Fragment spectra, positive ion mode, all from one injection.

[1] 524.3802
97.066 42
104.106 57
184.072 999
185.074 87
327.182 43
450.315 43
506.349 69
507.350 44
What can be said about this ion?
Ion formula C26H55NO7P+; adduct and structure open. A better scan would help confirm this. It comes off at 6.6 min.
Peak formulas, by exact mass: 97.066 C6H9O+; 104.106 C5H14NO+; 507.350 C26H52O7P+ (NH3 lost)

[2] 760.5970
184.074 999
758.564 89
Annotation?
Tentatively the lipid PC 34:1 (C42H82NO8P, [M+H]+). A better scan would help confirm this. It comes off at 6.7 min.
Peak formulas, by exact mass: 184.074 C5H15NO4P+

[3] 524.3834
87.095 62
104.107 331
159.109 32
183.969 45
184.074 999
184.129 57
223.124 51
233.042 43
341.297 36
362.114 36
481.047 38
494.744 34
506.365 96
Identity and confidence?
By mass alone: 104.107 C5H14NO+. Commonly read as 104.107 (choline), though other structures fit. Candidate ion formulas, none certain: C30H54NO4S+, score 0.10. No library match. It comes off at 6.8 min.

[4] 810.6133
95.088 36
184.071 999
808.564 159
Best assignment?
Ion formula probably C46H85NO8P+. It comes off at 6.9 min.

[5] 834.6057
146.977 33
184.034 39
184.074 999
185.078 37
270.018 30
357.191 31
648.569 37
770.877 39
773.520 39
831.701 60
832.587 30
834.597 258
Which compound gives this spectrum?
Likely the lipid PC 40:6 (C48H84NO8P, [M+H]+). It comes off at 7.1 min.
Peak formulas, by exact mass: 184.074 C5H15NO4P+; 834.597 C48H85NO8P+ (precursor)

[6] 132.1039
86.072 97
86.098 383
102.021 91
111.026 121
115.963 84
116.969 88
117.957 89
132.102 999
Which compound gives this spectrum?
C6H14NO2+; most likely C6H13NO2 as [M+H]+. No structure assigned. A better scan would help confirm this. It comes off at 7.1 min.
Peak formulas, by exact mass: 86.098 C5H12N+ (CH2O2 lost); 132.102 C6H14NO2+ (precursor)

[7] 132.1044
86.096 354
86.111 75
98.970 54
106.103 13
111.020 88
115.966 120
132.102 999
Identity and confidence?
C6H14NO2+; most likely C6H13NO2 as [M+H]+. No structure assigned. It comes off at 7.1 min.
Peak formulas, by exact mass: 86.096 C5H12N+ (CH2O2 lost); 132.102 C6H14NO2+ (precursor)

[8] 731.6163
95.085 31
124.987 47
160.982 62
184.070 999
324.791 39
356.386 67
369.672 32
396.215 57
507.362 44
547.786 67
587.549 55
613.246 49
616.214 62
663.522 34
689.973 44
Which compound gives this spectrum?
Ion formula probably C41H84N2O6P+. It comes off at 7.3 min.

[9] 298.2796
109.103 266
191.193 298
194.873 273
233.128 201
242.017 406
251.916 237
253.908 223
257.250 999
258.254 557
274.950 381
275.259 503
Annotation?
Ion formula probably C18H36NO2+. A better scan would help confirm this. Some main peaks are unassigned, so the spectrum may be mixed. It comes off at 7.4 min.

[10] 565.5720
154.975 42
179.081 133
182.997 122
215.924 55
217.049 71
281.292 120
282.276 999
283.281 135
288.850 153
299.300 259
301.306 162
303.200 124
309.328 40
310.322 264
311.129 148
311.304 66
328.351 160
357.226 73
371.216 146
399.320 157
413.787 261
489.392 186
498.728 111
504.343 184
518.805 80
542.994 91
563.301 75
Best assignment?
Ion formula probably C36H73N2O2+. A better scan would help confirm this. Some main peaks are unassigned, so the spectrum may be mixed. It comes off at 7.5 min.

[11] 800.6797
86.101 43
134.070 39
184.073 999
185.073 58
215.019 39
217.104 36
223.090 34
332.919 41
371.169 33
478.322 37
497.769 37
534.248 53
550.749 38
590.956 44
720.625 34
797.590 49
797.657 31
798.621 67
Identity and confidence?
Tentatively the lipid SM 41:2;O2 (C46H91N2O6P, [M+H]+). What was isolated is the M+1 isotope of that ion. It comes off at 7.5 min.

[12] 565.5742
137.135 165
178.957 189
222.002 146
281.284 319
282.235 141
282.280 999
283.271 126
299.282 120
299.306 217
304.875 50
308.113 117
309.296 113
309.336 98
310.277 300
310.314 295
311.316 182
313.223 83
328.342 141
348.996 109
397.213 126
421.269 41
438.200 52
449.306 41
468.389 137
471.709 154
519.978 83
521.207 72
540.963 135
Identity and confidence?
Tentatively N-[2-(hexadecanoylamino)ethyl]octadecanamide, CCCCCCCCCCCCCCCCCC(=O)NCCNC(=O)CCCCCCCCCCCCCCC or a related isomer (C36H72N2O2, [M+H]+). A better scan would help confirm this. It comes off at 7.5 min.
Candidates for C36H72N2O2 [M+H]+, with the chance of each: N-[2-(hexadecanoylamino)ethyl]octadecanamide, CCCCCCCCCCCCCCCCCC(=O)NCCNC(=O)CCCCCCCCCCCCCCC 0.63; not listed 0.37
Peak formulas, by exact mass: 137.135 C10H17+; 281.284 C19H37O+; 282.280 C18H36NO+; 299.306 C18H39N2O+; 310.277 C19H36NO2+; 310.314 C20H40NO+

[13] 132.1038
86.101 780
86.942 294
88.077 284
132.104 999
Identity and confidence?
C6H14NO2+; most likely C6H13NO2 as [M+H]+. No structure assigned. It comes off at 7.6 min.

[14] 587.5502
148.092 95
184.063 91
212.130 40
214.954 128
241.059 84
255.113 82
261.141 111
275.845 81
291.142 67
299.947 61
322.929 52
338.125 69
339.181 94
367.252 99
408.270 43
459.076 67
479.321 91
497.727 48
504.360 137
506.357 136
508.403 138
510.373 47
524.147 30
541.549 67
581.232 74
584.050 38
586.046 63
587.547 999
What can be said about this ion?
Ion formula C36H72N2NaO2+; adduct and structure open. This ion alone may not settle the call. It comes off at 7.6 min.

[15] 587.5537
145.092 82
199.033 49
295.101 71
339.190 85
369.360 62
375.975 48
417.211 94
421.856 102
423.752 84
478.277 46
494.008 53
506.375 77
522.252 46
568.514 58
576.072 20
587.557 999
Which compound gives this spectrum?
Ion formula C36H72N2NaO2+; adduct and structure open. This ion alone may not settle the call. It comes off at 7.7 min.

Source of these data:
Species: Homo sapiens
Instrument: maXis
Preparation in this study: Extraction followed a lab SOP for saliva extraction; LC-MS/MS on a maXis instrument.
Study design: Cultures of human cells and their media were analysed by LC-MS on a maXis instrument.
Method: maXis
Material: cell culture
Project: Human cell cultures
Accession: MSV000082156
